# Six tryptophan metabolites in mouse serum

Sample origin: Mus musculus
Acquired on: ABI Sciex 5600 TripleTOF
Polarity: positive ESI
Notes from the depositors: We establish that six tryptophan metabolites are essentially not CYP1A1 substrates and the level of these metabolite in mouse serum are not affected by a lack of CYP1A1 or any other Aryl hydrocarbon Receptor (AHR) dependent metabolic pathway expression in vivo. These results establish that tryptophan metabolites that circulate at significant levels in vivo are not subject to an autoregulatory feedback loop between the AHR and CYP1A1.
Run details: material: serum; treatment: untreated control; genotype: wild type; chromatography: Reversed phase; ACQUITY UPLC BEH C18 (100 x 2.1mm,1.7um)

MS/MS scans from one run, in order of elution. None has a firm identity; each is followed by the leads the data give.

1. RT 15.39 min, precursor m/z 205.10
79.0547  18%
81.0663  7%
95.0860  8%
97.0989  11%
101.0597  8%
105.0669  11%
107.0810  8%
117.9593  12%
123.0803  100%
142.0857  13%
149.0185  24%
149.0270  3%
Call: Unknown.

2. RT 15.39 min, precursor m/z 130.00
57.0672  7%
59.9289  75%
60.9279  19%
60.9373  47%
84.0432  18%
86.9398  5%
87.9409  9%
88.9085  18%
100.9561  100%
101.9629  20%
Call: Likely inorganic or metal-containing ion.

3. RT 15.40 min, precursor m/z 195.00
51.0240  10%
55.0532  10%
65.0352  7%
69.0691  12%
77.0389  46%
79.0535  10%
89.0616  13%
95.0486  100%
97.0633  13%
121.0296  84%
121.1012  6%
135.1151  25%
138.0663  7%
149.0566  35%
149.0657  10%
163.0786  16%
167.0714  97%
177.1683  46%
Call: Not annotated.

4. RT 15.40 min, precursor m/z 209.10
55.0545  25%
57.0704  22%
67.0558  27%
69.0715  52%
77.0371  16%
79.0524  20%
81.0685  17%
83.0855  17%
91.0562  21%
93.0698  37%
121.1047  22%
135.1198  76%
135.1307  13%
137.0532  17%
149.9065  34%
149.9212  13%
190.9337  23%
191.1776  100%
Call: Likely inorganic or metal-containing ion. A better scan would help confirm this.

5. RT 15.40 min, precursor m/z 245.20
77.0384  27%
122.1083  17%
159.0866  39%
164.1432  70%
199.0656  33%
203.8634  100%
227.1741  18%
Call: Likely inorganic or metal-containing ion. A better scan would help confirm this. The spectrum may be mixed.

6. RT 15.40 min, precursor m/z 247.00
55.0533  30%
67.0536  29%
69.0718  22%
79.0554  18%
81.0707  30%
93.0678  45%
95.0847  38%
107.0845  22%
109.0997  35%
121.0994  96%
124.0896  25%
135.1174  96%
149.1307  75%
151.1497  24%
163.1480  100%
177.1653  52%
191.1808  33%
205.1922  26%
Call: Likely inorganic or metal-containing ion. A better scan would help confirm this.

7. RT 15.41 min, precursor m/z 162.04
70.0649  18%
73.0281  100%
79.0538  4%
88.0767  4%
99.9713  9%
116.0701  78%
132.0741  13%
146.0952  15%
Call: No confident match or formula.

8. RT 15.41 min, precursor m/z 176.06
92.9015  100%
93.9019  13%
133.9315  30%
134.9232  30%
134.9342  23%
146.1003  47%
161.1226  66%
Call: Likely inorganic or metal-containing ion. A better scan would help confirm this.

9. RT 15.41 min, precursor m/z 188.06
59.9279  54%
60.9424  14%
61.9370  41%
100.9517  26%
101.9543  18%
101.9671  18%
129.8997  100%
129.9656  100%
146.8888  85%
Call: Likely inorganic or metal-containing ion. A better scan would help confirm this.

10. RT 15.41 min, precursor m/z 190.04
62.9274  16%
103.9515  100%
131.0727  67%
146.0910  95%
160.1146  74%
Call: Likely inorganic or metal-containing ion. A better scan would help confirm this.

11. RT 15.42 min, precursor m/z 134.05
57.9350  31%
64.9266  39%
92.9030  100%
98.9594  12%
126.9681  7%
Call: Likely inorganic or metal-containing ion.

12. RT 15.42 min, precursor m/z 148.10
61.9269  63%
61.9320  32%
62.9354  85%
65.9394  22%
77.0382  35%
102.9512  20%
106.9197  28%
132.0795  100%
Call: Likely inorganic or metal-containing ion. A better scan would help confirm this.

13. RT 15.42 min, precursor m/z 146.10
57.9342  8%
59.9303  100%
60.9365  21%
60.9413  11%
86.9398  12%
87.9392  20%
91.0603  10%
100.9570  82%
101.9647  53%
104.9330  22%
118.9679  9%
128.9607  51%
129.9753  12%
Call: Likely inorganic or metal-containing ion.

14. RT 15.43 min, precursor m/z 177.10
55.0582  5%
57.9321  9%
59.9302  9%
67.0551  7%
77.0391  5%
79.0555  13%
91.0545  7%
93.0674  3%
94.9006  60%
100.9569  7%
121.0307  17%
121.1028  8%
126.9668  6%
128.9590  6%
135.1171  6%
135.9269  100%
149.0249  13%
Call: Unknown.

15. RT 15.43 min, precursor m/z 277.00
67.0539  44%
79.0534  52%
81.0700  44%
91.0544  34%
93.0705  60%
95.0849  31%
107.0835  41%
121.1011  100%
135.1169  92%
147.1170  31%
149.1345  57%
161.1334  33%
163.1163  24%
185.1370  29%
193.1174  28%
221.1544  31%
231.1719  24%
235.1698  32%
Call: Unknown.

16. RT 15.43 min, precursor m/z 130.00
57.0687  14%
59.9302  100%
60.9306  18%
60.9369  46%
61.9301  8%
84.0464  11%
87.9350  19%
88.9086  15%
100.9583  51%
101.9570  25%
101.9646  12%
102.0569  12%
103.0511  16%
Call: Likely inorganic or metal-containing ion.

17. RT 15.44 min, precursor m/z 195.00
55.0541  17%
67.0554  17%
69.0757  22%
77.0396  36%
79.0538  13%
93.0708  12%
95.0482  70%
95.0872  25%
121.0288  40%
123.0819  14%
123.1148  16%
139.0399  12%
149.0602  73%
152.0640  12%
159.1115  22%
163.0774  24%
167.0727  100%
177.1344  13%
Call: Not annotated.

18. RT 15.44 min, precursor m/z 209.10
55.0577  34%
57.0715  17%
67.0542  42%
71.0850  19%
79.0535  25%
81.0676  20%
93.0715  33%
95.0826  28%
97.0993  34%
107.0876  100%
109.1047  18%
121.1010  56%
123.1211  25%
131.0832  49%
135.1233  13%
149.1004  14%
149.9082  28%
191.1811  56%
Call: Likely inorganic or metal-containing ion. A better scan would help confirm this.

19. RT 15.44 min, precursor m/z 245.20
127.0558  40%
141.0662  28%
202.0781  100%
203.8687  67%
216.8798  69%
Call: Likely inorganic or metal-containing ion. A better scan would help confirm this. The spectrum may be mixed.

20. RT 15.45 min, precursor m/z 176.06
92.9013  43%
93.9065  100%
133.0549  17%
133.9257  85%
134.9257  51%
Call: Likely inorganic or metal-containing ion. A better scan would help confirm this.

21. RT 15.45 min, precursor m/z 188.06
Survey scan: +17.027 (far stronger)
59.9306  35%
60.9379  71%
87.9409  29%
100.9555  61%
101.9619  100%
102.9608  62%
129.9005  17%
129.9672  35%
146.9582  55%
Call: Likely inorganic or metal-containing ion.

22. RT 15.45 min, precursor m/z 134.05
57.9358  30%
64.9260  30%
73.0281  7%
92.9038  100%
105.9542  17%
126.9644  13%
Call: Likely inorganic or metal-containing ion.

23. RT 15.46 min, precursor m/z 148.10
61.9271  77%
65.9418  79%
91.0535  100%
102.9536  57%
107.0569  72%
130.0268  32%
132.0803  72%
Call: Likely inorganic or metal-containing ion. A better scan would help confirm this.

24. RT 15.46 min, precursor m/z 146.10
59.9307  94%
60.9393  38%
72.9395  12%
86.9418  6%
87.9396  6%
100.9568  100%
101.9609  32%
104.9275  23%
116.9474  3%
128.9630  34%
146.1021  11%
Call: Likely inorganic or metal-containing ion.

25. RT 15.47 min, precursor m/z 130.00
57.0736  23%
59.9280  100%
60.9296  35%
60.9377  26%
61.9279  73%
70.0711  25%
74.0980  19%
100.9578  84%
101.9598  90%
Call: Likely inorganic or metal-containing ion.
